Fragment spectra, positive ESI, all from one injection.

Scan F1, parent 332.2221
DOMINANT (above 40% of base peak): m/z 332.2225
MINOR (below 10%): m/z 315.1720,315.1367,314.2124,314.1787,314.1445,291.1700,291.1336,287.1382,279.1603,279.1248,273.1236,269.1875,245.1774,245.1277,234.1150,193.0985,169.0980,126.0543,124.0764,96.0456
Tentative composition C20H30NO3+. Observed at 3.9 min.

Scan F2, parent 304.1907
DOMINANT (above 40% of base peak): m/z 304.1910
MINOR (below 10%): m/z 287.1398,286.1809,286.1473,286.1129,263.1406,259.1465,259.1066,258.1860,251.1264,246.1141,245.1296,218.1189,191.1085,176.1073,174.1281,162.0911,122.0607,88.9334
Composition C18H26NO3+; not identified further. This scan alone may not settle the call. Observed at 3.9 min.

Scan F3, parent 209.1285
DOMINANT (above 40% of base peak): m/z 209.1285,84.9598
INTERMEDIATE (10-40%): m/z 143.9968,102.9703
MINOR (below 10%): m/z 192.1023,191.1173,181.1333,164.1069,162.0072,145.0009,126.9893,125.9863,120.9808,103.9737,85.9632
Tentative composition C11H17N2O2+. This scan alone may not settle the call. Observed at 3.9 min.

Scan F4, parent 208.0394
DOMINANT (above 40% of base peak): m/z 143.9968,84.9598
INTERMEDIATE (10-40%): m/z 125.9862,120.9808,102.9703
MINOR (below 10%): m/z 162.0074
Likely calcium adduct ion: CaC7H10N3O2+. Estimated probability 0.80. Observed at 3.9 min.

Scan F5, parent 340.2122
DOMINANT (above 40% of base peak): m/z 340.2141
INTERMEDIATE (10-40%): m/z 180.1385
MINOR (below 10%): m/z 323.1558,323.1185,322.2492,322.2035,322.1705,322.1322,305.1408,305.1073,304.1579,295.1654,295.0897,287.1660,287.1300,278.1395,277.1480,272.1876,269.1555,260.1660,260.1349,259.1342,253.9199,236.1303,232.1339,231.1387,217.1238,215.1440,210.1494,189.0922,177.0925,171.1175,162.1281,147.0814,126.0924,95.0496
Fragments with one fitting formula: 162.1281 C11H16N+, 95.0496 C6H7O+. Observed at 4.0 min.

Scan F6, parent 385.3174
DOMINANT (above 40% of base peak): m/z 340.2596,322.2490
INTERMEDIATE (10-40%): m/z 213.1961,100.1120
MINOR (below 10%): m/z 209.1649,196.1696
Candidate ion formulas, none certain: C20H41N4O3+ 0.78. The first would be C20H40N4O3 as [M+H]+. If C20H41N4O3+: fragments: 340.2596 C18H34N3O3+, 322.2490 C18H32N3O2+, 213.1961 C12H25N2O+, 209.1649 C12H21N2O+, 196.1696 C12H22NO+, 100.1120 C6H14N+. Losses from the precursor: C2H7N to 340.2596. Observed at 4.0 min.

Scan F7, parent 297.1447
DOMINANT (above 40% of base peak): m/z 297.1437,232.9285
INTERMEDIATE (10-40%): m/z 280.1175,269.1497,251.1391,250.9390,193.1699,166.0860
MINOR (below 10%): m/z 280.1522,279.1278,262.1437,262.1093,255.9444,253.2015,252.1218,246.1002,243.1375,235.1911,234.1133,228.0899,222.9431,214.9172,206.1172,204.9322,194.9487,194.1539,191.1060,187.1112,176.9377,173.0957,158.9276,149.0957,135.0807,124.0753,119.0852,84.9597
Tentative composition C14H21N2O5+. Another ion of the same compound would help confirm this. Observed at 4.1 min.

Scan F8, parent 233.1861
DOMINANT (above 40% of base peak): m/z 170.1177 [C9H16NO2+ loss of C2H9NO]
INTERMEDIATE (10-40%): m/z 188.1282 [C9H18NO3+ loss of C2H7N]
MINOR (below 10%): m/z 165.0661,153.0913,148.0394,135.0807,125.0964 [C8H13O+],107.0857 [C8H11+]
C11H25N2O3+; most likely C11H21NO3 as [M+NH4]+. No structure assigned. Estimated probability 0.84. Observed at 4.1 min.
Ranked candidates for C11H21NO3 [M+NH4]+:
  ethyl 9-amino-9-oxononanoate, CCOC(=O)CCCCCCCC(N)=O 0.11
  other 0.89

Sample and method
Source given for the study: environmental samples
Mass spectrometer: Q Exactive
Sample: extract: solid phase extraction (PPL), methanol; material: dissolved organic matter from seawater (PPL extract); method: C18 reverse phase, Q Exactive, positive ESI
Project: Lab ETNP 2017 and 2018
